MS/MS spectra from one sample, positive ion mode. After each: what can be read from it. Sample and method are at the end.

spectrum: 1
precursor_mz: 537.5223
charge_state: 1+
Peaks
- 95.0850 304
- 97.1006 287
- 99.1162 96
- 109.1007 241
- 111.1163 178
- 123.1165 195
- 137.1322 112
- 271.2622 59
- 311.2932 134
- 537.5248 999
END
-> Tentative formulas, best first: C35H69O3+ 0.87. If right, neutral C35H68O3, [M+H]+. Assuming C35H69O3+: fragment formulas: 311.2932 C20H39O2+, 271.2622 C17H35O2+, 137.1322 C10H17+, 123.1165 C9H15+, 111.1163 C8H15+, 109.1007 C8H13+, 99.1162 C7H15+, 97.1006 C7H13+, 95.0850 C7H11+. Observed at 29.4 min.

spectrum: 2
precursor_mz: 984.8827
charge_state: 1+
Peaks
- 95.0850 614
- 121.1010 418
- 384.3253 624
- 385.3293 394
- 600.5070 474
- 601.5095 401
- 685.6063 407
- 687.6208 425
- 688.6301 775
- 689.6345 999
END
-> Tentative composition C63H116NO6+. The selected precursor is its M+2 isotope peak. Observed at 29.4 min.

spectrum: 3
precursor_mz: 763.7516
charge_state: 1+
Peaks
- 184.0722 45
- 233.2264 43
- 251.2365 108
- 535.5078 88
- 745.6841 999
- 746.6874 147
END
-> Tentative composition C50H99O4+. This scan alone may not settle the call. Observed at 29.6 min.

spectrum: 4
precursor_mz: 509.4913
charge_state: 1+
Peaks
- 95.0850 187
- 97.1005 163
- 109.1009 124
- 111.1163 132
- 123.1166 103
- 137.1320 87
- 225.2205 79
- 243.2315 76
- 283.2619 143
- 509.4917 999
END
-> Tentative composition C33H65O3+. May be an in-source fragment. Observed at 29.4 min.
Assigned peaks: 95.0850: C7H11+; 97.1005: C7H13+; 109.1009: C8H13+; 111.1163: C8H15+; 123.1166: C9H15+; 137.1320: C10H17+; 225.2205: C15H29O+; 243.2315: C15H31O2+; 283.2619: C18H35O2+; 509.4917: precursor

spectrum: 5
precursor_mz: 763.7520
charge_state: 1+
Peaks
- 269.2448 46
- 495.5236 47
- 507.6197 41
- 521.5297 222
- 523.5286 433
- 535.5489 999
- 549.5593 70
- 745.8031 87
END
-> Tentative composition C50H99O4+. Observed at 29.5 min.

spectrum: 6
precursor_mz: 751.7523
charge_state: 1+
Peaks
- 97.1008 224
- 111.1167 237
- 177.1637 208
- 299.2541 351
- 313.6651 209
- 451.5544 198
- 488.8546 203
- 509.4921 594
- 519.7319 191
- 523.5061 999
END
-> Tentative composition C49H99O4+. Observed at 29.6 min.
Assigned peaks: 97.1008: C7H13+; 111.1167: C8H15+; 177.1637: C13H21+; 509.4921: C33H65O3+; 523.5061: C34H67O3+

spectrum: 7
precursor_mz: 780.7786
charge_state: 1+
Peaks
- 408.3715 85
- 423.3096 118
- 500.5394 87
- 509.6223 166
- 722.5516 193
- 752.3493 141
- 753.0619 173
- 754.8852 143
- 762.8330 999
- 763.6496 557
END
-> Tentative composition C50H102NO4+. This scan alone may not settle the call. Observed at 29.5 min.

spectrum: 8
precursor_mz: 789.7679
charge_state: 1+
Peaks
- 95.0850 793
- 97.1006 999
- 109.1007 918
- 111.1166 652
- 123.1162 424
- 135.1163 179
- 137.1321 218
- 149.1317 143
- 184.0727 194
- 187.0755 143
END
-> Tentative composition C52H101O4+. This ion alone may not settle the call. Observed at 29.4 min.
Assigned peaks: 95.0850: C7H11+; 97.1006: C7H13+; 109.1007: C8H13+; 111.1166: C8H15+; 123.1162: C9H15+; 135.1163: C10H15+; 137.1321: C10H17+; 149.1317: C11H17+

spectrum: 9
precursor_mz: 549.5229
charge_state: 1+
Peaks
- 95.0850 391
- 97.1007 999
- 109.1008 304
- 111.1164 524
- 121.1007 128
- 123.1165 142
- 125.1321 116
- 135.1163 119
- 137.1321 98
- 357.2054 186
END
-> Tentative composition C36H69O3+. Observed at 29.5 min.
Assigned peaks: 95.0850: C7H11+; 97.1007: C7H13+; 109.1008: C8H13+; 111.1164: C8H15+; 121.1007: C9H13+; 123.1165: C9H15+; 125.1321: C9H17+; 135.1163: C10H15+; 137.1321: C10H17+

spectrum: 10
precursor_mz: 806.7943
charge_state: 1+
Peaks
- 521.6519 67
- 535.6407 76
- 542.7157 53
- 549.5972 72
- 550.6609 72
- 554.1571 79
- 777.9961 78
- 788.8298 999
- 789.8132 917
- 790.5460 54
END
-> Tentative composition C52H104NO4+. This scan alone may not settle the call. Observed at 29.4 min.

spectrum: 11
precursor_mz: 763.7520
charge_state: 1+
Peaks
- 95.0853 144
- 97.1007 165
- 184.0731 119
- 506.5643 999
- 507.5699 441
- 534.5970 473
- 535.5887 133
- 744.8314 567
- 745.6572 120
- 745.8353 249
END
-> Tentative composition C50H99O4+. This scan alone may not settle the call. Observed at 29.5 min.

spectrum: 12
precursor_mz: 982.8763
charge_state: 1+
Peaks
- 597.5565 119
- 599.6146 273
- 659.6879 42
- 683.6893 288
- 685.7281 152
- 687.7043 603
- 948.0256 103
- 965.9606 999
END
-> Tentative composition C63H116NO6+. Observed at 29.4 min.

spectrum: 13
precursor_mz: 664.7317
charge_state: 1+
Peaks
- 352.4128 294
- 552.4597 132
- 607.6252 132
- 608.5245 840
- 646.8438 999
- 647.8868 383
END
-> Reads as inorganic or metal-containing ion. Observed at 29.5 min.

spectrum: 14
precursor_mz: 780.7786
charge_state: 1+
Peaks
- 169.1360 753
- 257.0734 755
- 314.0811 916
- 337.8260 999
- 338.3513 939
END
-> Tentative composition C50H102NO4+. This scan alone may not settle the call. Observed at 29.5 min.

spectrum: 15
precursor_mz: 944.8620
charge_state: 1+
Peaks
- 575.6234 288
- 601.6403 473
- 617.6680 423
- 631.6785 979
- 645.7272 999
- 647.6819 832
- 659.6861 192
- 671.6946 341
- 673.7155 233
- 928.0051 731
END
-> Tentative composition C60H114NO6+. Observed at 29.5 min.

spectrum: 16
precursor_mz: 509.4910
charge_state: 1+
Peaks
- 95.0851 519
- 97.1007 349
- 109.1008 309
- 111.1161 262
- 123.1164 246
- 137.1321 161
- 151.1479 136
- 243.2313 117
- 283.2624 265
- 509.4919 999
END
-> Tentative composition C33H65O3+. Observed at 29.6 min.
Assigned peaks: 95.0851: C7H11+; 97.1007: C7H13+; 109.1008: C8H13+; 111.1161: C8H15+; 123.1164: C9H15+; 137.1321: C10H17+; 151.1479: C11H19+; 243.2313: C15H31O2+; 283.2624: C18H35O2+; 509.4919: precursor

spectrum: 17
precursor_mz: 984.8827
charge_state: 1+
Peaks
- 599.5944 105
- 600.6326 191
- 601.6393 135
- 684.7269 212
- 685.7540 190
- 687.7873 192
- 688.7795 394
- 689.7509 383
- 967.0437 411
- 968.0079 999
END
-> Tentative composition C63H116NO6+. The selected precursor is its M+2 isotope peak. Observed at 29.4 min.

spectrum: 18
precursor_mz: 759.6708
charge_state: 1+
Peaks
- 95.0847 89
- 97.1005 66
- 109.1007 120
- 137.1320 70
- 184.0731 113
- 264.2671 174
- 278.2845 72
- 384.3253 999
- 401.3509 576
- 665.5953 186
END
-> By mass alone: 137.1320 C10H17+, 109.1007 C8H13+, 97.1005 C7H13+, 95.0847 C7H11+. Tentative formulas, best first: C44H92N2O5P+ 0.10. Observed at 29.5 min.

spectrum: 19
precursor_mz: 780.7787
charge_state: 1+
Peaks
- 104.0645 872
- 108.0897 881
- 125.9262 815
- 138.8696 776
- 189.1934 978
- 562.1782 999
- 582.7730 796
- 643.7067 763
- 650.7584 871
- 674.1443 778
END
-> Tentative composition C50H102NO4+. This scan alone may not settle the call. Observed at 29.6 min.

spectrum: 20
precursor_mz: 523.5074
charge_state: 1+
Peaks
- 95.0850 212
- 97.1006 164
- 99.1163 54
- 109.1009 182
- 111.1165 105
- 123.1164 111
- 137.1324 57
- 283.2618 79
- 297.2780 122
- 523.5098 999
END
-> Tentative composition C34H67O3+. This scan alone may not settle the call. Observed at 29.5 min.
Assigned peaks: 95.0850: C7H11+; 97.1006: C7H13+; 99.1163: C7H15+; 109.1009: C8H13+; 111.1165: C8H15+; 123.1164: C9H15+; 137.1324: C10H17+; 283.2618: C18H35O2+; 297.2780: C19H37O2+; 523.5098: precursor

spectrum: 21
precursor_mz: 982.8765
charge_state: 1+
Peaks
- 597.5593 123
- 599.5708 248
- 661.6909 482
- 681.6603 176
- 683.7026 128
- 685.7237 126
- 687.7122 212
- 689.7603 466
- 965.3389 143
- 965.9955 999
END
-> Tentative composition C63H116NO6+. Observed at 29.6 min.

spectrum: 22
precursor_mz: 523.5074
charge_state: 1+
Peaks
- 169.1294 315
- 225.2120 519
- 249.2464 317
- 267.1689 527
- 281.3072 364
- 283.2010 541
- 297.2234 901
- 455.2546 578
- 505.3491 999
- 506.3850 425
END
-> Tentative composition C34H67O3+. This scan alone may not settle the call. Observed at 29.5 min.

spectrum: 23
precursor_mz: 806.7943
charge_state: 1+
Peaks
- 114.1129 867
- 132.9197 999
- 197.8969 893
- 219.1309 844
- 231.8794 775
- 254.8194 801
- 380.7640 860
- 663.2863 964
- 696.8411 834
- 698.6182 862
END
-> Tentative composition C52H104NO4+. This scan alone may not settle the call. Observed at 29.4 min.

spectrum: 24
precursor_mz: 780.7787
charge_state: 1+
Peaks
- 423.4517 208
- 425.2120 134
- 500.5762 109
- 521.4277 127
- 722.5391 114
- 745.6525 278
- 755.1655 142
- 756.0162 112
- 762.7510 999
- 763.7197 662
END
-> Tentative composition C50H102NO4+. This scan alone may not settle the call. Observed at 29.6 min.

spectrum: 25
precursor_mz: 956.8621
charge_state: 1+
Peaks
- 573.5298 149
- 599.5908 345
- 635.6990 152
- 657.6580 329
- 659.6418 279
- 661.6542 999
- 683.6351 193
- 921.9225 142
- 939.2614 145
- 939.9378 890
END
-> Tentative composition C61H114NO6+. Observed at 29.5 min.

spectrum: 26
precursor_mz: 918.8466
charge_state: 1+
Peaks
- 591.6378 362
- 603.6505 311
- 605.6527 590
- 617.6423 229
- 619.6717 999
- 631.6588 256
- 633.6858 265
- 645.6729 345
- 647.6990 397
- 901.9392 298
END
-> Tentative composition C58H112NO6+. Observed at 29.5 min.

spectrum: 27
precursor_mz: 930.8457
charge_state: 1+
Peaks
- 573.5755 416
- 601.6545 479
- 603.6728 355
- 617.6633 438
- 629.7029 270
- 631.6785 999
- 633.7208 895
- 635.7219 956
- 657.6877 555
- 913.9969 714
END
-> Tentative composition C59H112NO6+. Observed at 29.4 min.

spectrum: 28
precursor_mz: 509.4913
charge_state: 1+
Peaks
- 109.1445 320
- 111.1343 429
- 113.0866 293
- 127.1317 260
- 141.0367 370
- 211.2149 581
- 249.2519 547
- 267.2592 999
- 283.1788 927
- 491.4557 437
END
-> Tentative composition C33H65O3+. This scan alone may not settle the call. Some main peaks are unassigned, so the spectrum may be mixed. Observed at 29.4 min.

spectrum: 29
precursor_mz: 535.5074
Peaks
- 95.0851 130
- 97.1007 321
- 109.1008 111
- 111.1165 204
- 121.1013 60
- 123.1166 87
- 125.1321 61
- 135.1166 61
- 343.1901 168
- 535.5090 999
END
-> By mass alone: 135.1166 C10H15+, 125.1321 C9H17+, 123.1166 C9H15+, 121.1013 C9H13+, 111.1165 C8H15+, 109.1008 C8H13+, 97.1007 C7H13+, 95.0851 C7H11+. Observed at 29.5 min.

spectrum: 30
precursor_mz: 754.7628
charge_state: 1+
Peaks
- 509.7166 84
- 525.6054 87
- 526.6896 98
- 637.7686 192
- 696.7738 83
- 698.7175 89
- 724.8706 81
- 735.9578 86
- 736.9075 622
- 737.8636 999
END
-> Tentative composition C48H100NO4+. This scan alone may not settle the call. Observed at 29.4 min.

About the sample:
Source given for the study: soil microbial community
Instrument: LTQ Orbitrap Velos Pro
Method: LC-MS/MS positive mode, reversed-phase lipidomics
Time: 20 min after wet-up
Material: arid grassland soil
Treatment: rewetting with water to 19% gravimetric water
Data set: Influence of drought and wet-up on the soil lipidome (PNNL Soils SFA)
